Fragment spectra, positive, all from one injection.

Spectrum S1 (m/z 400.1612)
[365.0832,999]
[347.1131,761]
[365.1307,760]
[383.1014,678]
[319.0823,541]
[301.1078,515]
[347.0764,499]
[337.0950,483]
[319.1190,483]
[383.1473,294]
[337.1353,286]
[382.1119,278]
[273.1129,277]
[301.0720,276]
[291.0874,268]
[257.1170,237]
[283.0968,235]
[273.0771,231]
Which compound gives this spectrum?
Ion C18H26NO9+, likely [M+NH4]+ of C18H22O9; structure open. Eluted at 44 s.

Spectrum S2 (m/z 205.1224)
[121.1012,999]
[147.0805,328] <C10H11O+ (C3H6O lost)>
[139.1118,290] <C9H15O+ (C4H2O lost)>
[93.0700,278] <C7H9+>
[205.1208,273] <C13H17O2+ precursor>
[81.0701,170] <C6H9+>
[163.1119,146] <C11H15O+ (C2H2O lost)>
[95.0856,146] <C7H11+>
[145.1011,129] <C11H13+ (C2H4O2 lost)>
[159.1171,104] <C12H15+ (CH2O2 lost)>
[79.0545,87] <C6H7+>
[119.0856,81] <C9H11+ (C4H6O2 lost)>
[187.0763,73]
[187.0391,73]
[187.1103,71]
[105.0699,69] <C8H9+>
[109.0648,66] <C7H9O+ (C6H8O lost)>
[99.0441,57] <C5H7O2+>
Identity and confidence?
Ion formula C13H17O2+; adduct and structure open. A better scan would help confirm this. Eluted at 268 s.

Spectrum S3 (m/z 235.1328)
[217.1226,999] <C14H17O2+ (H2O lost)>
[175.1119,599] <C12H15O+ (C2H4O2 lost)>
[218.1106,597]
[157.1013,483] <C12H13+ (C2H6O3 lost)>
[235.1310,372] <C14H19O3+ precursor>
[199.1119,312] <C14H15O+ (2 H2O lost)>
[109.0649,311] <C7H9O+>
[93.0700,249] <C7H9+>
[107.0856,226] <C8H11+>
[174.0841,222]
[161.0963,192] <C11H13O+ (C3H6O2 lost)>
[95.0492,190] <C6H7O+>
[135.0806,187]
[133.1012,177]
[119.0856,176] <C9H11+>
[131.0856,171] <C10H11+>
[156.0738,170]
[189.1273,168] <C13H17O+ (CH2O2 lost)>
Identity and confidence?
Ion C14H19O3+, likely [M+H]+ of C14H18O3; structure open. Eluted at 275 s.

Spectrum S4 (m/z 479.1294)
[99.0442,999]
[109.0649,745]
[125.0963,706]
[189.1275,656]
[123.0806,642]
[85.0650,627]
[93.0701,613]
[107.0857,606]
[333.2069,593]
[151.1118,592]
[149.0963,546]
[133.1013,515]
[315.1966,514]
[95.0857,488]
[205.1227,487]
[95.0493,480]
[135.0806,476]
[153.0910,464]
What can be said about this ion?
Fragments with one fitting formula: 153.0910 C9H13O2+, 151.1118 C10H15O+, 125.0963 C8H13O+, 109.0649 C7H9O+, 107.0857 C8H11+, 99.0442 C5H7O2+, 95.0857 C7H11+, 95.0493 C6H7O+, 93.0701 C7H9+, 85.0650 C5H9O+. Eluted at 586 s.

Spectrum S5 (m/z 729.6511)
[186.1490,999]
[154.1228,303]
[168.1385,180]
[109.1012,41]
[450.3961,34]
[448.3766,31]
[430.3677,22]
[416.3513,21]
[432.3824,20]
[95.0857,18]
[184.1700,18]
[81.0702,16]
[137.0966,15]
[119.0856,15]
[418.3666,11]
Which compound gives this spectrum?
Tentative formulas, best first: C46H85N2O4+ (80% of fragment height). If C46H85N2O4+: fragments: 186.1490 C10H20NO2+, 168.1385 C10H18NO+, 154.1228 C9H16NO+, 109.1012 C8H13+. Eluted at 726 s.

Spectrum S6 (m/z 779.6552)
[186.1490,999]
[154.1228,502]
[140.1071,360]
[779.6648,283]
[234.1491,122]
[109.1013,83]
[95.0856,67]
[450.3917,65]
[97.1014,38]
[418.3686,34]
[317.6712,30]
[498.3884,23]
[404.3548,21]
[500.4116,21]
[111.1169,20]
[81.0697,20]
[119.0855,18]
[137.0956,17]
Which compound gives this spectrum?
Fragments with one fitting formula: 154.1228 C9H16NO+, 140.1071 C8H14NO+, 109.1013 C8H13+, 95.0856 C7H11+. Eluted at 726 s.

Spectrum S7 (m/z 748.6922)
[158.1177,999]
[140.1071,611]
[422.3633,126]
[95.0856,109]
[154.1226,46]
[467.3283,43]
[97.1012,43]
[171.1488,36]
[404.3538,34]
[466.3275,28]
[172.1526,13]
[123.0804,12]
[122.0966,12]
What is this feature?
Fragments with one fitting formula: 158.1177 C8H16NO2+, 140.1071 C8H14NO+, 95.0856 C7H11+. Tentative formulas, best first: C46H90N3O4+ (83% of fragment height). Eluted at 769 s.

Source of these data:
Source given for the study: environmental samples
Instrument: Q Exactive
Study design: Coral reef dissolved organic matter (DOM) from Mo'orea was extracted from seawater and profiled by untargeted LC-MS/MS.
Material: seawater DOM (PPL extract)
Setting: coral reef, Mo'orea
Method: Q Exactive LC-MS/MS, PPL extract
Title: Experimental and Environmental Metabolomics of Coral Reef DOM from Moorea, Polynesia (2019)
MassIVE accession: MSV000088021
